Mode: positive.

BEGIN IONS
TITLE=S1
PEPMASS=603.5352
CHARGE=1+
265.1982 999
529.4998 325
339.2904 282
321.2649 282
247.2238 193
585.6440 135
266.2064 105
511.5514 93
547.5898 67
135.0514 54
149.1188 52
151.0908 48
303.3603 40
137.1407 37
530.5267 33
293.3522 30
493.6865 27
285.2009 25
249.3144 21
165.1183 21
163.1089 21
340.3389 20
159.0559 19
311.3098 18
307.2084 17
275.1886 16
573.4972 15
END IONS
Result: Best ion formula, uncertain: C39H71O4+. Retention 60.0 min.

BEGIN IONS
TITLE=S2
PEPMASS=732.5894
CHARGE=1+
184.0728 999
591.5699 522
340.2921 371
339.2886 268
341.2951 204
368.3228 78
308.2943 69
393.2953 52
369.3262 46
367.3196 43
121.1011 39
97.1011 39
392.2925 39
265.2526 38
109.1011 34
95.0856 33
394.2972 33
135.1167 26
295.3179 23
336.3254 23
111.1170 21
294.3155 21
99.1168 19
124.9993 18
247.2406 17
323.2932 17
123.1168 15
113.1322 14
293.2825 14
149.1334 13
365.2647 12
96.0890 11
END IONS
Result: Best ion formula, uncertain: C41H83NO7P+. (p = 0.81). Retention 60.2 min.
Peaks:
  m/z 184.0728 C5H15NO4P+
  m/z 308.2943 C20H38NO+
  m/z 339.2886 C21H39O3+
  m/z 367.3196 C23H43O3+
  m/z 591.5699 C39H75O3+

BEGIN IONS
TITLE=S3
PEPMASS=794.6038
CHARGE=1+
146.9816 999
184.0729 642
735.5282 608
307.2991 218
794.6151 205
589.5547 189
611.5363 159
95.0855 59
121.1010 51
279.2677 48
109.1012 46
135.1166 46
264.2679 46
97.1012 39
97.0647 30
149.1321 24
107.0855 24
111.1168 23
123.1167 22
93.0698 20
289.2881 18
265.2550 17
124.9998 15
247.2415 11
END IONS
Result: A weak lead: PC O-36:2, C44H86NO7P, [M+Na]+. (p = 0.66). Retention 60.2 min.
Peaks:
  m/z 95.0855 C7H11+
  m/z 109.1012 C8H13+
  m/z 121.1010 C9H13+
  m/z 135.1166 C10H15+
  m/z 146.9816 C2H5NaO4P+
  m/z 264.2679 C18H34N+
  m/z 279.2677 C19H35O+
  m/z 307.2991 C21H39O+
  m/z 735.5282 C41H77NaO7P+

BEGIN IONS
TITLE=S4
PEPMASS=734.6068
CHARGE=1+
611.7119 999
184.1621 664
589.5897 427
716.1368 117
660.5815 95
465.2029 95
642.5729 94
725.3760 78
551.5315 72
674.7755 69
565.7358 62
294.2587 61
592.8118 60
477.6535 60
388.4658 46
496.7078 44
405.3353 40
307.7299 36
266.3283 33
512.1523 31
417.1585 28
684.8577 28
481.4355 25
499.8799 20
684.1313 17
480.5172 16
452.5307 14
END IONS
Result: Best ion formula, uncertain: C41H85NO7P+. A better scan would help confirm this. Retention 60.2 min.

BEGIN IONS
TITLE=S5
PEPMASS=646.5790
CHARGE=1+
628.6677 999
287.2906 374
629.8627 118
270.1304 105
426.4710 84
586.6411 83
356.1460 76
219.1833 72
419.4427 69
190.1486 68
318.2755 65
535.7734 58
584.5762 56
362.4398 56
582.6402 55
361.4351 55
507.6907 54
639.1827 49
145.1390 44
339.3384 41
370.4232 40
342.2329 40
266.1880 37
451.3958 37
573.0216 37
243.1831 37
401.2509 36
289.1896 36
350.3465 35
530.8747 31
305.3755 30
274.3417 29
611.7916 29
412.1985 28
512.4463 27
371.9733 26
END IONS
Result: Best ion formula, uncertain: C41H76NO4+. A better scan would help confirm this. Retention 60.4 min.

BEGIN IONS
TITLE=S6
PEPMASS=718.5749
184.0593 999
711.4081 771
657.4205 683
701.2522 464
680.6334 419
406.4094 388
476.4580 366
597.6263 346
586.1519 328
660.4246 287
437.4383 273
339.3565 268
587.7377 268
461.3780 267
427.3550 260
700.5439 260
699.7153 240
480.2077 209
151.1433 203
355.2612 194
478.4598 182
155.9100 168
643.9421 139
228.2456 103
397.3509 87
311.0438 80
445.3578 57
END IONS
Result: Best ion formula, uncertain: C40H81NO7P+. Retention 60.5 min.

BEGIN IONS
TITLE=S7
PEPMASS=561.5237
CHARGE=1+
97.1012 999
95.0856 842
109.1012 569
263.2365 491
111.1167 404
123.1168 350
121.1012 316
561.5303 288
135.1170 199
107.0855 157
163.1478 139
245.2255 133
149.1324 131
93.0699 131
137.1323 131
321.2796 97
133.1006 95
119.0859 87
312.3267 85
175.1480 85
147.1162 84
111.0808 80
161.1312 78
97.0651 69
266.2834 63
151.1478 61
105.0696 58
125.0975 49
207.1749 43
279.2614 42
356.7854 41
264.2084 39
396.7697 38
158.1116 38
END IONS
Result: Best ion formula, uncertain: C37H69O3+. Another ion of the same compound would help confirm this. (p = 0.70). Retention 60.5 min.
Peaks:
  m/z 93.0699 C7H9+
  m/z 95.0856 C7H11+
  m/z 97.0651 C6H9O+
  m/z 97.1012 C7H13+
  m/z 105.0696 C8H9+
  m/z 107.0855 C8H11+
  m/z 109.1012 C8H13+
  m/z 111.0808 C7H11O+
  m/z 111.1167 C8H15+
  m/z 119.0859 C9H11+
  m/z 121.1012 C9H13+
  m/z 123.1168 C9H15+
  m/z 133.1006 C10H13+
  m/z 135.1170 C10H15+
  m/z 137.1323 C10H17+
  m/z 147.1162 C11H15+
  m/z 149.1324 C11H17+
  m/z 151.1478 C11H19+
  m/z 163.1478 C12H19+
  m/z 175.1480 C13H19+
  m/z 207.1749 C14H23O+
  m/z 245.2255 C18H29+
  m/z 263.2365 C18H31O+
  m/z 321.2796 C21H37O2+
  m/z 561.5303 C37H69O3+ (precursor)

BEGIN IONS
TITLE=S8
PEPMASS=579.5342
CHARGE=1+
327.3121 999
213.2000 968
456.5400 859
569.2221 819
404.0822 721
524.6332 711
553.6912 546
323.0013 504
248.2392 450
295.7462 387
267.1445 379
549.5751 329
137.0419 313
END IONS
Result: Best ion formula, uncertain: C37H71O4+. A better scan would help confirm this. Retention 60.5 min.

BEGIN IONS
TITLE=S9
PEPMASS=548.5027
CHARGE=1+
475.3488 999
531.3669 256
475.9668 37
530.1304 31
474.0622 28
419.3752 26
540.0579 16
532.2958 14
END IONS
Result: Ion formula C35H66NO3+; adduct and structure open. A better scan would help confirm this. Some main peaks are unassigned, so the spectrum may be mixed. Retention 60.6 min.

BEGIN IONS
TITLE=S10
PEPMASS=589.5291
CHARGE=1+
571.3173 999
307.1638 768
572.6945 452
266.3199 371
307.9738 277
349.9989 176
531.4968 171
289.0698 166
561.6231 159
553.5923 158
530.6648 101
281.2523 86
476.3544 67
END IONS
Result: Ion formula C37H69N2O3+; adduct and structure open. Another ion of the same compound would help confirm this. Retention 60.6 min.

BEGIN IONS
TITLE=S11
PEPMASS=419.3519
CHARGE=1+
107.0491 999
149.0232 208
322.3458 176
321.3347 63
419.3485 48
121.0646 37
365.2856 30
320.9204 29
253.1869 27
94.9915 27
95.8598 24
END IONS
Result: [M+H]+ of C27H46O3; a weak lead is octadecyl 3-(4-hydroxyphenyl)propanoate, CCCCCCCCCCCCCCCCCCOC(=O)CCc1ccc(O)cc1 or something close to it. (p = 0.56). Retention 60.7 min.
Possible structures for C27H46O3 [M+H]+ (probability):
  octadecyl 3-(4-hydroxyphenyl)propanoate, CCCCCCCCCCCCCCCCCCOC(=O)CCc1ccc(O)cc1: 0.56
  decyl 3-(3,5-ditert-butyl-4-hydroxyphenyl)propanoate, CCCCCCCCCCOC(=O)CCc1cc(C(C)(C)C)c(O)c(C(C)(C)C)c1: 0.04
  none of these: 0.40
Peaks:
  m/z 107.0491 C7H7O+
  m/z 419.3485 C27H47O3+ (precursor)

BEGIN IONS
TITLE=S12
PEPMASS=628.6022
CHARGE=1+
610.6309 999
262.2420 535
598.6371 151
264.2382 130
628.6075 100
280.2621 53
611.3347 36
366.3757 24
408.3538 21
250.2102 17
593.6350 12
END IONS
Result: Ion formula C42H78NO2+; adduct and structure open. A better scan would help confirm this. Some main peaks are unassigned, so the spectrum may be mixed. Retention 60.7 min.

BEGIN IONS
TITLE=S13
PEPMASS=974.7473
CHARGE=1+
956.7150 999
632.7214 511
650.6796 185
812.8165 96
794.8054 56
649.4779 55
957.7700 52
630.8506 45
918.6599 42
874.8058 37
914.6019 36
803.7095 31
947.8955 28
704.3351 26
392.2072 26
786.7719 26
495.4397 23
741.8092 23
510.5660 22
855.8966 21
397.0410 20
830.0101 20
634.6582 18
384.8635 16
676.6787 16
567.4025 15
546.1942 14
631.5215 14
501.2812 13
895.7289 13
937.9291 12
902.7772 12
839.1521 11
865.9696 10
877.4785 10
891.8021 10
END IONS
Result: A weak lead: Hex2Cer 42:1;O2, C54H103NO13, [M+H]+. A better scan would help confirm this. (p = 0.66). Retention 60.9 min.
Peaks:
  m/z 650.6796 C43H88NO2+
  m/z 956.7150 C54H100O13+•

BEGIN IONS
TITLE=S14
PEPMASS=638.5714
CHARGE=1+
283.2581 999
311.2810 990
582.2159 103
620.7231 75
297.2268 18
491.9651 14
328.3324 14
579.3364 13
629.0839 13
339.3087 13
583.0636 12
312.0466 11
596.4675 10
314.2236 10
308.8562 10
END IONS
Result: Best ion formula, uncertain: C39H76NO5+. Retention 60.9 min.

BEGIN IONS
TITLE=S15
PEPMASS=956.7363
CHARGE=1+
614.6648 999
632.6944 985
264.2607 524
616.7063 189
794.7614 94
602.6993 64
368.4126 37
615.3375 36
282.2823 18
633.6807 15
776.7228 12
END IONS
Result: Ion formula C54H102NO12+; adduct and structure open. A better scan would help confirm this. Retention 61.0 min.

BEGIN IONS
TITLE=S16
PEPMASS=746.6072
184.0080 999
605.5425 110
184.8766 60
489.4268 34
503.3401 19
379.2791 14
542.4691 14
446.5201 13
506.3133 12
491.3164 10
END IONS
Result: Best ion formula, uncertain: C42H85NO7P+. Another ion of the same compound would help confirm this. Retention 61.1 min.

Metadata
Species: Homo sapiens
Mass spectrometer: LTQ Orbitrap Velos
Time: 36 h
Extract: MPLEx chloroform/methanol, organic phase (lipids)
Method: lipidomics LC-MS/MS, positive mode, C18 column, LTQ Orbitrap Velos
Material: cultured lung cells, lipid extract
Treatment: pandemic H1N1 influenza virus (Cal04)
Strain: Calu-3
Study: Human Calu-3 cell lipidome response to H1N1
